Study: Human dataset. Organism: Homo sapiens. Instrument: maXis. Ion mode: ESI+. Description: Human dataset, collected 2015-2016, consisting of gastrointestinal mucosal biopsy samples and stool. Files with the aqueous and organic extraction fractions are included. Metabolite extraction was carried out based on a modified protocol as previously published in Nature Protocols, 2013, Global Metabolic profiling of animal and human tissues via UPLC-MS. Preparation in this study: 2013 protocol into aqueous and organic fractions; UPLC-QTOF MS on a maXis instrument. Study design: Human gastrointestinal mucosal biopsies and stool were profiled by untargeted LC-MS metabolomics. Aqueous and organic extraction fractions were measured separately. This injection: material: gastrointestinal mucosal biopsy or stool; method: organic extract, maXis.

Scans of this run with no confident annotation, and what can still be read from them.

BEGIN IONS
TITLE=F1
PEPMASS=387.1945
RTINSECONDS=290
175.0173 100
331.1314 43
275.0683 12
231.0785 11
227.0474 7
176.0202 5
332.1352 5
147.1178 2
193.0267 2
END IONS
Best ion formula, uncertain: C19H32O6P+.

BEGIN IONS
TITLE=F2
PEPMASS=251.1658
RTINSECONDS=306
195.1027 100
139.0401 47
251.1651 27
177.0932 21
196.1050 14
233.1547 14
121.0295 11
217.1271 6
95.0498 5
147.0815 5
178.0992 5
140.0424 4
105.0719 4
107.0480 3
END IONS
Ion formula C15H23O3+; adduct and structure open. A better scan would help confirm this.

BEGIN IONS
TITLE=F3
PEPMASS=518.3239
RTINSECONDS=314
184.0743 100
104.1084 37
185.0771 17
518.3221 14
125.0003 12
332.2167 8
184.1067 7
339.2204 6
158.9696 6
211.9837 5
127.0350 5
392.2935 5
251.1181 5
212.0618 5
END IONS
Ion C26H49NO7P+, likely [M+H]+ of C26H48NO7P; structure open.
Annotated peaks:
125.0003 C2H6O4P+
158.9696 CH4O7P+
392.2935 C20H43NO4P+ (loss of C6H6O3)
518.3221 C26H49NO7P+ (precursor)

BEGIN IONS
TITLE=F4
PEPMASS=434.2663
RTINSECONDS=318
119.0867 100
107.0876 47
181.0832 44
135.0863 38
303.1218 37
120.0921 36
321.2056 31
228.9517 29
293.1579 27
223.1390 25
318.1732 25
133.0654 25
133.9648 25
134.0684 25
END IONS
Best ion formula, uncertain: C21H41NO6P+. This ion alone may not settle the call.

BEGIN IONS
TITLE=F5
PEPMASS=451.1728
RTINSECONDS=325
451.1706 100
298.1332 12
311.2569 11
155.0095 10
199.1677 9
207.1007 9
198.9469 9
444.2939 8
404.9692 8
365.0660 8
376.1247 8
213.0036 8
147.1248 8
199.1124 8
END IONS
Best ion formula, uncertain: C24H28NaO7+. This ion alone may not settle the call.

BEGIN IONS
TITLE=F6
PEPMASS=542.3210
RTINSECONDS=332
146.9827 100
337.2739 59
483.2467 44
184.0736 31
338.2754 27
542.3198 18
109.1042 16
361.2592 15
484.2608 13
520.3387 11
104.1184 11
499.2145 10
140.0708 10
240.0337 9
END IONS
Likely the lipid LPC 20:5 (C28H48NO7P, [M+H]+).
Annotated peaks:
140.0708 C7H10NO2+
146.9827 C4H4O4P+
337.2739 C21H37O3+
483.2467 C25H40O7P+ (loss of C3H9N)
542.3198 C28H49NO7P+ (precursor)

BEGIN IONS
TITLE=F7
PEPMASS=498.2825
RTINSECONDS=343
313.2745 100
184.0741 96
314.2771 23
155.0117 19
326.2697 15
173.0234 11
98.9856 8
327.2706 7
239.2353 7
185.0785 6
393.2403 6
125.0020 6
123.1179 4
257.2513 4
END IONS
Tentatively the lipid LPS 16:0 (C22H44NO9P, [M+H]+).
Annotated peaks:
239.2353 C16H31O+
313.2745 C19H37O3+ (loss of C3H8NO6P)
326.2697 C19H36NO3+ (loss of C3H9O6P)
393.2403 C19H38O6P+ (loss of C3H7NO3)

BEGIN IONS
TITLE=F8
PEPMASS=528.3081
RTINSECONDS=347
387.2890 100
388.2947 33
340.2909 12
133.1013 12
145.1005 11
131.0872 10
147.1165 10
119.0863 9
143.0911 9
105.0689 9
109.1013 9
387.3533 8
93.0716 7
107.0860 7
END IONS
Best ion formula, uncertain: C27H47NO7P+.
Annotated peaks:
105.0689 C8H9+
107.0860 C8H11+
109.1013 C8H13+
119.0863 C9H11+
133.1013 C10H13+
145.1005 C11H13+
147.1165 C11H15+
387.2890 C25H39O3+ (loss of C2H8NO4P)

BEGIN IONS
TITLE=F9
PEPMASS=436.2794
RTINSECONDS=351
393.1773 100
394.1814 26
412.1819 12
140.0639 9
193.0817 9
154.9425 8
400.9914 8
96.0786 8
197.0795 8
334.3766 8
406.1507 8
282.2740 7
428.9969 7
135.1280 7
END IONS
Best ion formula, uncertain: C21H43NO6P+. A better scan would help confirm this. Much of the strong signal is not assigned to this ion.

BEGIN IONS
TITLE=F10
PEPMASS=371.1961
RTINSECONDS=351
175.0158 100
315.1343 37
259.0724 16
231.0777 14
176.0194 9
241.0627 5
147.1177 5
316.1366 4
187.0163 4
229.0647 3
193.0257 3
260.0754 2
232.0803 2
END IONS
Ion C19H32O5P+, likely [M+H]+ of C19H31O5P; structure open.
Ranked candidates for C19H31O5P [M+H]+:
0.15 CC1(CO)COP(=O)(Oc2ccc(C(C)(C)C)cc2C(C)(C)C)OC1 (in silico)
0.85 none of these
Annotated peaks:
147.1177 C11H15+
231.0777 C10H16O4P+ (loss of C9H16O)
241.0627 C11H14O4P+ (loss of C8H18O)
259.0724 C11H16O5P+ (loss of C8H16)
315.1343 C15H24O5P+ (loss of C4H8)

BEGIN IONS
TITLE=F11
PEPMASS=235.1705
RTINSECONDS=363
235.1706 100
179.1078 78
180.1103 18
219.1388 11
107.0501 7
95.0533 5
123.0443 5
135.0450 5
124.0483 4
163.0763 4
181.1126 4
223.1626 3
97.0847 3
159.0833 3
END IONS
Ion formula C15H23O2+; adduct and structure open. A better scan would help confirm this.

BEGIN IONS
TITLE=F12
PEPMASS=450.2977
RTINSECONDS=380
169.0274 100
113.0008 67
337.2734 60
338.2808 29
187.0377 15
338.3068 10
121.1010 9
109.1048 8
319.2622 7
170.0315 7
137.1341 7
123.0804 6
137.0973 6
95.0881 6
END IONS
Best ion formula, uncertain: C22H45NO6P+. This ion alone may not settle the call.
Annotated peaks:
113.0008 CH6O4P+
121.1010 C9H13+
123.0804 C8H11O+
319.2622 C21H35O2+ (loss of CH10NO4P)
337.2734 C21H37O3+ (loss of CH8NO3P)
338.2808 C17H41NO3P+ (loss of C5H4O3)
338.3068 C21H40NO2+ (loss of CH5O4P)

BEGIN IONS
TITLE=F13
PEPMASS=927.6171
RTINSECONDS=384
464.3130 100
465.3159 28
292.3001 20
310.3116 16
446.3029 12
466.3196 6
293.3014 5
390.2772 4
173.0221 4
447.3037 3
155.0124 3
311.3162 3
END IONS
Best ion formula, uncertain: C46H93N2O12P2+.
Annotated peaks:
292.3001 C20H38N+
310.3116 C20H40NO+

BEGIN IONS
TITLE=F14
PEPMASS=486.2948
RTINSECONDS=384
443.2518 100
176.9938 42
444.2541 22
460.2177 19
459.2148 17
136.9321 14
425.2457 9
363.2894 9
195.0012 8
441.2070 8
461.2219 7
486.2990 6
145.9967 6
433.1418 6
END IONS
Tentatively the lipid LPE O-18:2 (C23H46NO6P, [M+Na]+).

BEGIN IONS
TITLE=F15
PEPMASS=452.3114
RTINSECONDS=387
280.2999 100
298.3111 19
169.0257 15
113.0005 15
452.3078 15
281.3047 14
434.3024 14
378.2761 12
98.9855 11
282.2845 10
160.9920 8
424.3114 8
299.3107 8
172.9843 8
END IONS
Best ion formula, uncertain: C22H47NO6P+.
Annotated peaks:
113.0005 CH6O4P+
169.0257 C4H10O5P+
280.2999 C19H38N+ (loss of C3H9O6P)
298.3111 C19H40NO+ (loss of C3H7O5P)
378.2761 C19H41NO4P+ (loss of C3H6O2)
434.3024 C22H45NO5P+ (loss of H2O)
452.3078 C22H47NO6P+ (precursor)

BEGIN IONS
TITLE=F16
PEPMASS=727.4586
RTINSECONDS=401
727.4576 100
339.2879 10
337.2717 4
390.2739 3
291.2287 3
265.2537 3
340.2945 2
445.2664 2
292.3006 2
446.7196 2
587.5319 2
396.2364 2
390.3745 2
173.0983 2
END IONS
[M+Na]+ of C37H68O12; best candidate, uncertain: CCCCCCCCCc1ccc(OCCOCCOCCOCCOCCOCCOCCOCCOCCOCCOCCO)cc1. This ion alone may not settle the call.
Annotated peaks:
265.2537 C18H33O+
445.2664 C19H41O11+
727.4576 C37H68NaO12+ (precursor)

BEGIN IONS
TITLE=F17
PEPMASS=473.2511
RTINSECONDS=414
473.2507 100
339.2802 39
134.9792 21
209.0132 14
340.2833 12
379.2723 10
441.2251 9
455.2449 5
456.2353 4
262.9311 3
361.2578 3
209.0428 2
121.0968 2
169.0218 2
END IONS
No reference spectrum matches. Formula: undetermined. Mass differences fit CH4O to 441.2251.

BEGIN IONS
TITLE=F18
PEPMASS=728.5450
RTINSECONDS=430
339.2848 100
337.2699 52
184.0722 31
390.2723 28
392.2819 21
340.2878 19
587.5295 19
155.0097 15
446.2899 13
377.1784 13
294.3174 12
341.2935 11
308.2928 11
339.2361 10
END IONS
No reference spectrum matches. Formula: undetermined. Mass differences fit C2H8NO4P to 587.5295.

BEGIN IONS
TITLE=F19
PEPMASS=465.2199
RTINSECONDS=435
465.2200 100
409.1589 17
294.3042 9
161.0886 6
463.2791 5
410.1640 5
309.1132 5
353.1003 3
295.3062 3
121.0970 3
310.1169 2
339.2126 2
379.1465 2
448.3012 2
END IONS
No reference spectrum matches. Formula: undetermined. Mass differences fit C4H8 to 409.1589.

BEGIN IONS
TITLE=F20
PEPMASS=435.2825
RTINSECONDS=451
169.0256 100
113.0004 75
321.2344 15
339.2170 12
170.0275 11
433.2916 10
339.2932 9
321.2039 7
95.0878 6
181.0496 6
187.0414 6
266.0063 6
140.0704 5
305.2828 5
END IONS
Best ion formula, uncertain: C22H44O6P+. A better scan would help confirm this.
Annotated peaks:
113.0004 CH6O4P+
169.0256 C4H10O5P+
305.2828 C21H37O+ (loss of CH7O5P)

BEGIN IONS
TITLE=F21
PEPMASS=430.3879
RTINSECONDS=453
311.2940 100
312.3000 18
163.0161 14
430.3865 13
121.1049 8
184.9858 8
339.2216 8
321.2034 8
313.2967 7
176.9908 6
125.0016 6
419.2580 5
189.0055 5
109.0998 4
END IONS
Best ion formula, uncertain: C25H52NO4+.
Annotated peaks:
109.0998 C8H13+
311.2940 C20H39O2+ (loss of C5H13NO2)
430.3865 C25H52NO4+ (precursor)

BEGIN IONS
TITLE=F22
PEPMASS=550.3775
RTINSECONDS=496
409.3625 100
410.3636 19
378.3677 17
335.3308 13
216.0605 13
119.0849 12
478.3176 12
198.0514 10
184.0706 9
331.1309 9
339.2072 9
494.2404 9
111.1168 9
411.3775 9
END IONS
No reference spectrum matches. Formula: undetermined. By mass alone: 119.0849 C9H11+, 111.1168 C8H15+.

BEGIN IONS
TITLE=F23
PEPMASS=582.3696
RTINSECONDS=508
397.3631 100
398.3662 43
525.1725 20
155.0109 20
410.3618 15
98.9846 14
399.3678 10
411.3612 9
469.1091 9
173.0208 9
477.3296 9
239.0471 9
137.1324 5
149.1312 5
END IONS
Tentatively the lipid LPS 22:0 (C28H56NO9P, [M+H]+).
Annotated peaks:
98.9846 H4O4P+
137.1324 C10H17+
149.1312 C11H17+
155.0109 C3H8O5P+
173.0208 C3H10O6P+
397.3631 C25H49O3+ (loss of C3H8NO6P)
410.3618 C25H48NO3+ (loss of C3H9O6P)
477.3296 C25H50O6P+ (loss of C3H7NO3)

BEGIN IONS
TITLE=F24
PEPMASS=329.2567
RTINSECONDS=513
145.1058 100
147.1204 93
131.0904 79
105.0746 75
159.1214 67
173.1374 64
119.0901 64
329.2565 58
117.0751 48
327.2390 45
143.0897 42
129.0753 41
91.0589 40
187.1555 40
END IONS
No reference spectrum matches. Formula: undetermined.

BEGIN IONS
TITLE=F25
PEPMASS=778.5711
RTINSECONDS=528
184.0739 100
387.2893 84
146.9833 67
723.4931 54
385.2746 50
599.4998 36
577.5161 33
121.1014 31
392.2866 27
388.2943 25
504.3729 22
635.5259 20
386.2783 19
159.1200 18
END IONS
Best ion formula, uncertain: C45H81NO7P+.
Annotated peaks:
121.1014 C9H13+
146.9833 C4H4O4P+
385.2746 C25H37O3+
387.2893 C25H39O3+
577.5161 C37H69O4+
599.4998 C39H67O4+ (loss of C6H14NO3P)

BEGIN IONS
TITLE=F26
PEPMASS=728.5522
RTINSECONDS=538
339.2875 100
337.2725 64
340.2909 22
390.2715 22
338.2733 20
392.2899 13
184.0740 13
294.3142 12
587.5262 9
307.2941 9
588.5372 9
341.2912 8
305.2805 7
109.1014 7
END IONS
Ion formula C41H79NO7P+; adduct and structure open. A better scan would help confirm this.
Annotated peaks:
109.1014 C8H13+
294.3142 C20H40N+
305.2805 C21H37O+
337.2725 C21H37O3+
339.2875 C21H39O3+
392.2899 C20H43NO4P+

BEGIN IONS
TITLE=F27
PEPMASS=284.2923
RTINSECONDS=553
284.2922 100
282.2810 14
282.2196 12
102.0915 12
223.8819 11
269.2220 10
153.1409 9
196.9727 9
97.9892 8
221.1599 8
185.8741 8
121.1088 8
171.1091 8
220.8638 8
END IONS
Best ion formula, uncertain: C18H38NO+. A better scan would help confirm this.

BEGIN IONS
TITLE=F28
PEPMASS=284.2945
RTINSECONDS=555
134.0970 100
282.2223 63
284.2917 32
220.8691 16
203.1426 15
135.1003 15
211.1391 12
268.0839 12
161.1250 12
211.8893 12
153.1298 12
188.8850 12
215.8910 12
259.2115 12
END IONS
Best ion formula, uncertain: C18H38NO+. Much of the strong signal is not assigned to this ion.

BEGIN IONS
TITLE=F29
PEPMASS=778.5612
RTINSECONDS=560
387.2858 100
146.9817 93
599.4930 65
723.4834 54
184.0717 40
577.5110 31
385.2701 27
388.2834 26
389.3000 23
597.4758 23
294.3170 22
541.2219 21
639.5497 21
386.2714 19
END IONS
Best ion formula, uncertain: C41H81NO10P+. The call may need more than this one scan.
Annotated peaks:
184.0717 C5H15NO4P+
294.3170 C20H40N+
387.2858 C25H39O3+
388.2834 C24H38NO3+
